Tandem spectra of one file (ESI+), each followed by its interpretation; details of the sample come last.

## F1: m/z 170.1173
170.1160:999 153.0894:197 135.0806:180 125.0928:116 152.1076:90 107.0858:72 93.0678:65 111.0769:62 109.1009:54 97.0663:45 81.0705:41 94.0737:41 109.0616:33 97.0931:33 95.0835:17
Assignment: Ion C9H16NO2+, likely [M+H]+ of C9H15NO2; structure open. Retention time: 6.6 min.

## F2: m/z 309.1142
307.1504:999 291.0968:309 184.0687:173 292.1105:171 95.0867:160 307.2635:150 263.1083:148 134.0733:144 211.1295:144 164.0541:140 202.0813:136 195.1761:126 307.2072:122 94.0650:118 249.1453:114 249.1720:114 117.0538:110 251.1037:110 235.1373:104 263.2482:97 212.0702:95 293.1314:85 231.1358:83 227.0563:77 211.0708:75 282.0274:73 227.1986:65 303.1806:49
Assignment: Best ion formula, uncertain: C19H17O4+. This scan alone may not settle the call. Some main peaks are unassigned, so the spectrum may be mixed. Retention time: 3.1 min.

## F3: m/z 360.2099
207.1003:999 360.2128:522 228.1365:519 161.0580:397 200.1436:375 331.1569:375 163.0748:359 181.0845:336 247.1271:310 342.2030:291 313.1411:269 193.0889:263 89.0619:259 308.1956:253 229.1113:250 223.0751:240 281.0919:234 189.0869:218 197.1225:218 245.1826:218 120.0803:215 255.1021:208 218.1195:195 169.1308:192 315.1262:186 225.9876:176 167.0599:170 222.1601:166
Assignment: Best ion formula, uncertain: C16H30N3O6+. This spectrum alone may not be enough to confirm it. Retention time: 2.6 min.

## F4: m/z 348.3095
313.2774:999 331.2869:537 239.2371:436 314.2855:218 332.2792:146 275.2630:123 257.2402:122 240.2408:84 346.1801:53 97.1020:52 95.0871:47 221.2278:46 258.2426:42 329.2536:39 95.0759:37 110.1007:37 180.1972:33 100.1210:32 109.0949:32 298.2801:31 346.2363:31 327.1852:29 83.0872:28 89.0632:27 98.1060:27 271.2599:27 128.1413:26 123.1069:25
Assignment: The ion is C19H42NO4+. This scan alone may not settle the call. Retention time: 7.2 min.

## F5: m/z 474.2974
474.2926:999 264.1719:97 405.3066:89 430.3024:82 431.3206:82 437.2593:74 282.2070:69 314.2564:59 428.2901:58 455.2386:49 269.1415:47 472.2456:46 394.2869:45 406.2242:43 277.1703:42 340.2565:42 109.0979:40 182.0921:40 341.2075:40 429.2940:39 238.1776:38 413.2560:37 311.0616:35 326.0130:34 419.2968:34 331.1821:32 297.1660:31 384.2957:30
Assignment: Neutral losses: CH2O2 to 428.2901. Retention time: 4.6 min.

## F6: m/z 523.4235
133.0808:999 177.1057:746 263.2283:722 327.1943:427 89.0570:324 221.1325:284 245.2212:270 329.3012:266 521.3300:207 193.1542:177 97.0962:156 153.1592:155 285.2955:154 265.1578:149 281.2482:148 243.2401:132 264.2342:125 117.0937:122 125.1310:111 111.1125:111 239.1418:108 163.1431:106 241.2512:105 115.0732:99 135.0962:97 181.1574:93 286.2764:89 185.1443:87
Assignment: Best ion formula, uncertain: C28H59O8+. This scan alone may not settle the call. Some main peaks are unassigned, so the spectrum may be mixed. Retention time: 7.4 min.

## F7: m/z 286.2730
268.2636:999[C17H34NO+ (H2O lost)] 269.2668:162 286.2734:102[C17H36NO2+ precursor] 238.2535:88[C16H32N+ (CH4O2 lost)] 250.2538:74[C17H32N+ (2 H2O lost)] 95.0869:20
Assignment: Tentatively 1-aminoheptadec-3-ene-1,2-diol, CCCCCCCCCCCCCC=CC(O)C(N)O or a related isomer (C17H35NO2, [M+H]+). Retention time: 5.2 min.

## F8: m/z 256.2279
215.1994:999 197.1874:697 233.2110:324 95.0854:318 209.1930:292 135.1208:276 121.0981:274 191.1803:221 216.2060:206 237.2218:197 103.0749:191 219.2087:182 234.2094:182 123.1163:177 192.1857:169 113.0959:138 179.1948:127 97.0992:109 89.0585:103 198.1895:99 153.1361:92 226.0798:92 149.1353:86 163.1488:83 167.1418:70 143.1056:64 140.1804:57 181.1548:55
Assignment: Best ion formula, uncertain: C15H30NO2+. Some main peaks are unassigned, so the spectrum may be mixed. Retention time: 6.6 min.

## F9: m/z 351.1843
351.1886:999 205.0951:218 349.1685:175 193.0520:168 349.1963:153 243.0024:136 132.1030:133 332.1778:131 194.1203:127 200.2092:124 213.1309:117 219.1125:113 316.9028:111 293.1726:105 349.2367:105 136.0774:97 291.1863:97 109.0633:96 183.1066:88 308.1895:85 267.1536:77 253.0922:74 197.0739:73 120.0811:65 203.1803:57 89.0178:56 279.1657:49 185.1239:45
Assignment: By mass alone: 132.1030 C6H14NO2+, 120.0811 C8H10N+. Commonly read as 120.0811 (phenylalanine immonium), though other structures fit. Retention time: 2.9 min.

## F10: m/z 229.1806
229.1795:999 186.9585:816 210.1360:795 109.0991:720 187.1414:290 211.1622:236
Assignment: Best ion formula, uncertain: C13H25O3+. This scan alone may not settle the call. Retention time: 4.9 min.

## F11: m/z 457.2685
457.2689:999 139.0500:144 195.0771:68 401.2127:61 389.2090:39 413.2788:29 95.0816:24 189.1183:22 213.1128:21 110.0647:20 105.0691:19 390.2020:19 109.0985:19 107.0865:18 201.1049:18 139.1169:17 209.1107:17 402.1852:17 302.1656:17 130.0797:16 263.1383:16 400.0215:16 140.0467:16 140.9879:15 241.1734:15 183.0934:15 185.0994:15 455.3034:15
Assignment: Neutral losses: CO2 to 413.2788. By mass alone: 107.0865 C8H11+. Retention time: 5.1 min.

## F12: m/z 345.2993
327.2872:999[C20H39O3+ (H2O lost)] 253.2502:979[C17H33O+ (C3H8O3 lost)] 225.2573:571[C16H33+ (C4H8O4 lost)] 169.1962:386 328.2965:346 303.2279:324 127.1481:284[C9H19+] 345.3005:262[C20H41O4+ precursor] 226.2607:256 235.2400:252[C17H31+ (C3H10O4 lost)] 343.1636:237 254.2494:236 137.1353:205 297.1628:175 327.1586:175 271.2622:170[C17H35O2+ (C3H6O2 lost)] 121.1027:130 155.1809:130 85.0992:125 123.1158:120[C9H15+] 128.1452:115 163.0679:112 289.2718:110[C17H37O3+ (C3H4O lost)] 299.1581:109 263.2303:107 141.1501:104 96.0912:102 141.0661:94
Assignment: Tentatively the lipid MG 17:0 (C20H40O4, [M+H]+). Retention time: 7.5 min.

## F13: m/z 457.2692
457.2705:999 439.2610:161[C26H35N2O4+ (H2O lost)] 440.2629:85 121.0394:71[C6H5N2O+] 95.0838:35 377.1500:33 455.2647:30 371.1952:26[C21H27N2O4+ (C5H10O lost)] 351.2481:22 207.1078:20 303.1292:20 175.0542:19 414.3038:19 93.0691:19[C7H9+] 295.1107:18 81.0683:18 177.0903:18[C11H13O2+] 271.1169:17 182.0844:17 278.2141:16 186.0426:16 265.1763:15[C11H25N2O5+ (C15H12 lost)] 452.1342:15 177.1073:15 411.2634:15[C25H35N2O3+ (CH2O2 lost)] 395.1942:14[C23H27N2O4+ (C3H10O lost)] 444.2755:14 213.1032:14[C13H13N2O+]
Assignment: Best ion formula, uncertain: C26H37N2O5+. Retention time: 5.5 min.

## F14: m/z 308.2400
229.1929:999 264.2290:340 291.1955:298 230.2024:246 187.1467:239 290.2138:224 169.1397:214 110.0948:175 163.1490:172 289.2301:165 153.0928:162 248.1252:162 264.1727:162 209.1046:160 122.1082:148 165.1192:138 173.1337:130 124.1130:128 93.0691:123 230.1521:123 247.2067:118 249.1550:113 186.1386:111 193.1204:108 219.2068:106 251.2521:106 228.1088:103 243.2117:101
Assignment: By mass alone: 163.1490 C12H19+, 124.1130 C8H14N+. Retention time: 4.6 min.

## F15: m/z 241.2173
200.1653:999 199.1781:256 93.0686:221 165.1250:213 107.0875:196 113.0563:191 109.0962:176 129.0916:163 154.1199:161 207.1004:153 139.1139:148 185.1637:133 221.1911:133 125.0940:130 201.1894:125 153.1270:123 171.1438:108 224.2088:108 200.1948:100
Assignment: Best ion formula, uncertain: C15H29O2+. This scan alone may not settle the call. Some main peaks are unassigned, so the spectrum may be mixed. Retention time: 3.5 min.

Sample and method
Sample origin: Homo sapiens
Instrument: maXis
Preparation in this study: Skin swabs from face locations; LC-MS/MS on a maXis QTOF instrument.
Material: facial skin swab
Time: day 14, 88 hours after use
Treatment: Colgate facial cleanser
Project: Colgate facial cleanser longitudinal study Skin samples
